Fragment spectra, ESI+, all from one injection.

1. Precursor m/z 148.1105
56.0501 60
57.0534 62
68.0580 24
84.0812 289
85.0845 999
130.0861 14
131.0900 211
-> By mass alone: 84.0812 C5H10N+, 56.0501 C3H6N+. Possible markers: 84.0812 (lysine or pipecolate immonium). The spectrum may be mixed. RT 178 s. CE 57.

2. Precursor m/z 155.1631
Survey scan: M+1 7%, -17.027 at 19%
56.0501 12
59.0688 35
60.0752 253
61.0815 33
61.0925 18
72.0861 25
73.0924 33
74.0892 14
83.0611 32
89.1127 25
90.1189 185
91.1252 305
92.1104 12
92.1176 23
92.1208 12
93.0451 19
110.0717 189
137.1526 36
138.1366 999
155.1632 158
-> Mass differences fit NH3 to 138.1366. RT 177 s. CE 57.

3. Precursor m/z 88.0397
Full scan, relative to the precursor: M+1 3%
56.0454 12
70.0293 45 C3H4NO+ (H2O lost)
80.9437 11
88.0398 999 C3H6NO2+ precursor
-> Likely formula C3H5NO2 ([M+H]+, ion C3H6NO2+). RT 174 s. CE 57.
Possible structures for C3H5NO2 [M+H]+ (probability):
  Dehydroalanine, C=C(N)C(=O)O, p=0.34
  4-aminooxetan-2-one, NC1CC(=O)O1, p=0.11
  4-amino-2-oxabicyclo[1.1.0]butan-4-ol, NC1(O)C2OC21, p=0.05
  aziridine-1-carboxylic acid, O=C(O)N1CC1, p=0.04
  other, p=0.46

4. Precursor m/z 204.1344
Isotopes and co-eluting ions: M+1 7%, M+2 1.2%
56.0501 66 C3H6N+
67.0547 24
84.0812 999 C5H10N+
101.1075 25
129.1024 205 C6H13N2O+ (C2H5NO2 lost)
130.0864 119 C6H12NO2+ (C2H6N2O lost)
141.1023 21
147.1129 62 C6H15N2O2+ (C2H3NO lost)
169.0973 12
186.1236 35
187.1078 85 C8H15N2O3+ (NH3 lost)
204.1344 226 C8H18N3O3+ precursor
-> [M+H]+ of C8H17N3O3; a weak lead is GK dipeptide, NCCCCC(NC(=O)CN)C(=O)O or something close to it. Class: Carboxylic acids and derivatives. RT 181 s. CE 57.
Possible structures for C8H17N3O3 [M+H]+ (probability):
  GK dipeptide, NCCCCC(NC(=O)CN)C(=O)O, p=0.52
  lysylglycine, NCCCCC(N)C(=O)NCC(=O)O, p=0.10
  other, p=0.38

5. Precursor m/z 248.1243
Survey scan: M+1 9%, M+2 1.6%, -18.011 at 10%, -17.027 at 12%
56.0501 399 C3H6N+
57.0340 69 C3H5O+
58.0657 20
68.0499 29
70.0656 45 C4H8N+
72.0813 41 C4H10N+
74.0606 964 C3H8NO+
83.0608 24
84.0449 999 C4H6NO+
84.0813 150 C5H10N+
85.0845 46
86.0968 21
101.0713 84 C4H9N2O+
102.0554 30
110.0713 35
119.0819 122 C4H11N2O2+
129.1021 32
130.0501 775 C5H8NO3+
140.0699 18
147.0765 690 C5H11N2O3+
170.0450 281 C7H8NO4+ (C2H10N2O lost)
195.0759 31
203.1037 18
212.1023 17
213.0874 94 C9H13N2O4+ (H2O + NH3 lost)
230.1138 210 C9H16N3O4+ (H2O lost)
231.0979 251 C9H15N2O5+ (NH3 lost)
248.1243 796 C9H18N3O5+ precursor
-> [M+H]+ of C9H17N3O5; a weak lead is H-thr-gln-oh, CC(O)C(N)C(=O)NC(CCC(N)=O)C(=O)O or something close to it. RT 174 s. CE 57.
Possible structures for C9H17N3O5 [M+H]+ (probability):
  H-thr-gln-oh, CC(O)C(N)C(=O)NC(CCC(N)=O)C(=O)O, p=0.57
  other, p=0.43

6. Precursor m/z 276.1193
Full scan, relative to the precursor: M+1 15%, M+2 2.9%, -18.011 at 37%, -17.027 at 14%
56.0501 155 C3H6N+
70.0657 44 C4H8N+
72.0813 16
84.0449 999 C4H6NO+
84.0812 142 C5H10N+
85.0289 15
101.0712 18
102.0553 56 C4H8NO2+
110.0717 20
129.0659 58 C5H9N2O2+
129.1022 18
130.0500 251 C5H8NO3+
130.0866 11
147.0765 92 C5H11N2O3+
167.0822 11
195.0773 20
201.0877 11
212.1040 35
213.0860 35
223.0715 87 C10H11N2O4+ (2 H2O + NH3 lost)
240.0983 102 C10H14N3O4+ (2 H2O lost)
241.0821 267 C10H13N2O5+ (H2O + NH3 lost)
258.1086 339 C10H16N3O5+ (H2O lost)
258.1404 18
276.1207 47 C10H18N3O6+ precursor
-> [M+H]+ of C10H17N3O6; a weak lead is gamma-Glutamylglutamine, NC(=O)CCC(NC(=O)CCC(N)C(=O)O)C(=O)O or something close to it. Class: Carboxylic acids and derivatives. RT 176 s. CE 57.
Possible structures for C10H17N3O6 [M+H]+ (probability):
  Gln-Glu, NC(=O)CCC(N)C(=O)NC(CCC(=O)O)C(=O)O, p=0.07
  Glu-Gln, NC(=O)CCC(NC(=O)C(N)CCC(=O)O)C(=O)O, p=0.07
  gamma-Glutamylglutamine, NC(=O)CCC(NC(=O)CCC(N)C(=O)O)C(=O)O, p=0.06
  other, p=0.80

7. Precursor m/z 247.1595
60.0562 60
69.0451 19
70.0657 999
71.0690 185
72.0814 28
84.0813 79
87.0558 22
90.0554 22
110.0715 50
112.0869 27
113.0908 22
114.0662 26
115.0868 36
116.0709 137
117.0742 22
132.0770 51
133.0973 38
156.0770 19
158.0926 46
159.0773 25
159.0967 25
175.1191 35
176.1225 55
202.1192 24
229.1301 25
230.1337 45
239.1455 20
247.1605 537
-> Likely formula C9H19N5O3 ([M+H]+, ion C9H20N5O3+). Class: Carboxylic acids and derivatives. The selected precursor is its M+1 isotope peak. The spectrum may be mixed. RT 179 s. CE 57.

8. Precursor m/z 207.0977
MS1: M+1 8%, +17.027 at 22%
56.0501 303 C3H6N+
57.0340 41 C3H5O+
58.0657 27
60.0450 999 C2H6NO+
70.0656 34
74.0605 979 C3H8NO+
75.0445 18
84.0449 51 C4H6NO+
84.0813 19
88.0398 11
98.0605 24
102.0554 163 C4H8NO2+
106.0501 91 C3H8NO3+
116.0710 51 C5H10NO2+ (C2H5NO3 lost)
120.0658 685 C4H10NO3+ (C3H5NO2 lost)
130.0501 132 C5H8NO3+ (C2H7NO2 lost)
143.0819 25
144.0657 15
145.0605 16
161.0920 27
171.0761 11
189.0870 379 C7H13N2O4+ (H2O lost)
207.0976 183 C7H15N2O5+ precursor
-> [M+H]+ of C7H14N2O5; probably Serinylthreonine, CC(O)C(NC(=O)C(N)CO)C(=O)O or a near isomer. Class: Carboxylic acids and derivatives. RT 174 s. CE 57.
Possible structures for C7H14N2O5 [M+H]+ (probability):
  Serinylthreonine, CC(O)C(NC(=O)C(N)CO)C(=O)O, p=0.71
  other, p=0.29

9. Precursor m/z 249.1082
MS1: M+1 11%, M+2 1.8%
56.0501 362 C3H6N+
57.0341 58 C3H5O+
58.0657 51 C3H8N+
70.0657 101 C4H8N+
74.0606 999 C3H8NO+
75.0446 25
84.0449 454 C4H6NO+
84.0813 66 C5H10N+
85.0288 13
102.0553 135 C4H8NO2+
110.0715 24
120.0657 18
130.0501 176 C5H8NO3+
140.0705 18
147.1130 16
148.0605 542 C5H10NO4+
170.0451 62 C7H8NO4+ (C2H9NO2 lost)
185.0922 20
203.1032 48 C8H15N2O4+ (CH2O2 lost)
213.0865 30
231.0973 209 C9H15N2O5+ (H2O lost)
249.1083 596 C9H17N2O6+ precursor
-> [M+H]+ of C9H16N2O6; probably Thr-Glu, CC(O)C(N)C(=O)NC(CCC(=O)O)C(=O)O or a near isomer. RT 172 s. CE 57.
Possible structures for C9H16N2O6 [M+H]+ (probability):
  Thr-Glu, CC(O)C(N)C(=O)NC(CCC(=O)O)C(=O)O, p=0.72
  other, p=0.28

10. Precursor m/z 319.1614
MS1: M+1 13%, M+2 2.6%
56.0501 164 C3H6N+
70.0656 57 C4H8N+
74.0606 92 C3H8NO+
82.0656 92 C5H8N+
83.0608 122 C4H7N2+
84.0449 546 C4H6NO+
84.0810 56 C5H10N+
89.0714 583 C3H9N2O+
101.0711 59 C4H9N2O+
110.0604 69 C6H8NO+
110.0715 121 C5H8N3+
120.0448 38
120.0657 80 C4H10NO3+
130.0501 76 C5H8NO3+
138.0553 71 C7H8NO2+
147.0768 79 C5H11N2O3+
156.0771 83 C6H10N3O2+
166.0500 177 C8H8NO3+
172.1085 79 C7H14N3O2+
183.0766 356 C8H11N2O3+
200.1031 999 C8H14N3O3+
213.0871 87 C9H13N2O4+
230.1135 82 C9H16N3O4+ (C3H7NO2 lost)
248.1241 43 C9H18N3O5+ (C3H5NO lost)
284.1242 136 C12H18N3O5+ (H2O + NH3 lost)
301.1519 233 C12H21N4O5+ (H2O lost)
302.1356 59 C12H20N3O6+ (NH3 lost)
319.1623 45 C12H23N4O6+ precursor
-> [M+H]+ of C12H22N4O6; a weak lead is Ala-Gln-Thr, CC(N)C(=O)NC(CCC(N)=O)C(=O)NC(C(=O)O)C(C)O or something close to it. Class: Polypeptides. RT 174 s. CE 57.
Possible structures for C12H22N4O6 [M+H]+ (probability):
  Ala-Gln-Thr, CC(N)C(=O)NC(CCC(N)=O)C(=O)NC(C(=O)O)C(C)O, p=0.37
  other, p=0.63

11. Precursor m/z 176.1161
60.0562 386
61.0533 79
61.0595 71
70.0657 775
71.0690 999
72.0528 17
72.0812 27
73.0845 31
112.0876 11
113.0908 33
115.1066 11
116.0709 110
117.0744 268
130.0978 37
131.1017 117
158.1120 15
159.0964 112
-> By mass alone: 116.0709 C5H10NO2+, 70.0657 C4H8N+. Possible markers: 70.0657 (proline immonium). The spectrum may be mixed. RT 177 s. CE 57.

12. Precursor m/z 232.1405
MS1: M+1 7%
55.0548 17
56.0500 11
60.0562 124
68.0500 12
70.0657 827 C4H8N+
71.0497 46 C4H7O+
72.0813 60 C4H10N+
75.0557 18
84.0813 30
88.0761 20
97.0764 15
98.0604 11
100.0510 69 C3H6N3O+
112.0872 63 C5H10N3+
115.0868 60 C5H11N2O+
116.0709 163 C5H10NO2+
127.0870 19
129.1025 16
130.0979 22
156.0652 17
158.0925 122 C6H12N3O2+ (C2H6N2O lost)
172.1079 31
173.0923 87 C7H13N2O3+ (CH5N3 lost)
175.1192 87 C6H15N4O2+ (C2H3NO lost)
197.1040 20
198.0876 24
215.1140 86 C8H15N4O3+ (NH3 lost)
232.1406 999 C8H18N5O3+ precursor
-> [M+H]+ of C8H17N5O3; a weak lead is Gly-Arg, N=C(N)NCCCC(NC(=O)CN)C(=O)O or something close to it. Class: Carboxylic acids and derivatives. RT 180 s. CE 57.
Possible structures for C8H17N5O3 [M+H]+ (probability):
  Gly-Arg, N=C(N)NCCCC(NC(=O)CN)C(=O)O, p=0.66
  Arginylglycine, N=C(N)NCCCC(N)C(=O)NCC(=O)O, p=0.03
  other, p=0.31

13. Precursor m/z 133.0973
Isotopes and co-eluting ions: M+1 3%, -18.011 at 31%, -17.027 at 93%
70.0657 999 C4H8N+ (CH5NO2 lost)
87.0999 22
115.0869 23
116.0709 189 C5H10NO2+ (NH3 lost)
-> Likely Ornithine, NCCCC(N)C(=O)O (C5H12N2O2, [M+H]+). Class: Carboxylic acids and derivatives. RT 178 s. CE 57.
Possible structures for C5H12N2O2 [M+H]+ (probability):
  Ornithine, NCCCC(N)C(=O)O, p=0.83
  other, p=0.17

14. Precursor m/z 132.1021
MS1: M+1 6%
69.0703 57 C5H9+ (CH5NO2 lost)
69.3367 11
73.8366 13
74.1116 15
83.1363 12
86.0969 999 C5H12N+ (CH2O2 lost)
98.5351 11
109.0156 12
109.1822 14
116.2138 15
127.3959 13
-> Likely formula C6H13NO2 ([M+H]+, ion C6H14NO2+). Class: Carboxylic acids and derivatives. RT 176 s. CE 57.
Possible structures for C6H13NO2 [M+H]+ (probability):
  Leucine, CC(C)CC(N)C(=O)O, p=0.34
  Isoleucine, CCC(C)C(N)C(=O)O, p=0.10
  Norleucine, CCCCC(N)C(=O)O, p=0.04
  other, p=0.52

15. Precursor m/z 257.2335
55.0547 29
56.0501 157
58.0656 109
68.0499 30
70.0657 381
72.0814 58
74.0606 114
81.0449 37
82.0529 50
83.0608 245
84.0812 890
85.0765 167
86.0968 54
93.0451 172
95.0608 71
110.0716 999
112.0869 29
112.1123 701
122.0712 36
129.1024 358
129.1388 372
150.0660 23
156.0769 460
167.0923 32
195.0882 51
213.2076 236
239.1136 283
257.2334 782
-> Candidate ion formulas, none certain: C13H29N4O+ 0.34. By mass alone: 129.1388 C7H17N2+, 129.1024 C6H13N2O+, 112.1123 C7H14N+, 86.0968 C5H12N+, 85.0765 C4H9N2+, 84.0812 C5H10N+, 83.0608 C4H7N2+, 74.0606 C3H8NO+, 72.0814 C4H10N+, 70.0657 C4H8N+, 58.0656 C3H8N+, 56.0501 C3H6N+. Possible markers: 84.0812 (lysine or pipecolate immonium), 70.0657 (proline immonium). The spectrum may be mixed. RT 179 s. CE 57.

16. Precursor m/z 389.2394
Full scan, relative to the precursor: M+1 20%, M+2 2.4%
55.0548 15
56.0501 118 C3H6N+
67.0548 17
69.0704 20
70.0656 33
82.0657 14
84.0450 20
84.0812 999 C5H10N+
86.0968 104 C5H12N+
101.1077 27
129.1024 361 C6H13N2O+
152.1433 22
197.1651 43 C11H21N2O+
224.1763 12
225.1597 12
242.1862 64 C12H24N3O2+
261.1447 35
371.2289 18
372.2122 20
389.2398 543 C17H33N4O6+ precursor
-> [M+H]+ of C17H32N4O6; a weak lead is Lys-Ile-Glu, CCC(C)C(NC(=O)C(N)CCCCN)C(=O)NC(CCC(=O)O)C(=O)O or something close to it. Class: Polypeptides. RT 173 s. CE 57.
Possible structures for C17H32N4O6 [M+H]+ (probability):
  Lys-Ile-Glu, CCC(C)C(NC(=O)C(N)CCCCN)C(=O)NC(CCC(=O)O)C(=O)O, p=0.30
  Lys-Leu-Glu, CC(C)CC(NC(=O)C(N)CCCCN)C(=O)NC(CCC(=O)O)C(=O)O, p=0.11
  other, p=0.59

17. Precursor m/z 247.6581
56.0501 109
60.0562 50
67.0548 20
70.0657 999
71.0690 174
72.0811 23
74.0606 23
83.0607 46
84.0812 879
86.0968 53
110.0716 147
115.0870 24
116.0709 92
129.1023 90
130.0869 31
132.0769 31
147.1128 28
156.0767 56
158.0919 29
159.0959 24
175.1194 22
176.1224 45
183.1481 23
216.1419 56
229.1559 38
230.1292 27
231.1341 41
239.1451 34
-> Unknown. The spectrum may be mixed. RT 179 s. CE 57.

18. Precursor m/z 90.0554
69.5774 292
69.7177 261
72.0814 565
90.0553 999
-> Composition C3H8NO2+; not identified further. This scan alone may not settle the call. RT 180 s. CE 57.

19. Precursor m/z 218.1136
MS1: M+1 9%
56.0501 85 C3H6N+
70.0656 26
82.0657 23
84.0449 984 C4H6NO+
84.0812 19
85.0287 15
89.0714 155 C3H9N2O+
101.0715 71 C4H9N2O+
102.0552 23
110.0601 15
130.0501 929 C5H8NO3+ (C3H8N2O lost)
138.0553 13
147.0766 999 C5H11N2O3+ (C3H5NO lost)
166.0502 34
172.1093 15
173.0917 21
183.0770 68 C8H11N2O3+ (H2O + NH3 lost)
184.0607 182
200.1026 47 C8H14N3O3+ (H2O lost)
201.0871 322 C8H13N2O4+ (NH3 lost)
218.1138 340 C8H16N3O4+ precursor
-> [M+H]+ of C8H15N3O4; a weak lead is Alanyl-l-glutamine, CC(N)C(=O)NC(CCC(N)=O)C(=O)O or something close to it. Class: Carboxylic acids and derivatives. RT 172 s. CE 57.
Possible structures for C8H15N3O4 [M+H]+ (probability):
  Alanyl-l-glutamine, CC(N)C(=O)NC(CCC(N)=O)C(=O)O, p=0.66
  other, p=0.34

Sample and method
MS platform: Thermo Q Exactive HF hybrid Orbitrap
Preparation in this study: Drugs (64 mM DMSO stocks) added to BHI at 20 µM; supernatant 20 µL extracted; HILIC (BEH Amide), Q Exactive HF, ESI+ and ESI-, full MS-ddMS2, 60-900 m/z; MS-DIAL.
Run type: medium control
Material: bacterial growth medium
Dose: 20 µM
Treatment: vehicle (DMSO)
Medium: Brain Heart Infusion
Data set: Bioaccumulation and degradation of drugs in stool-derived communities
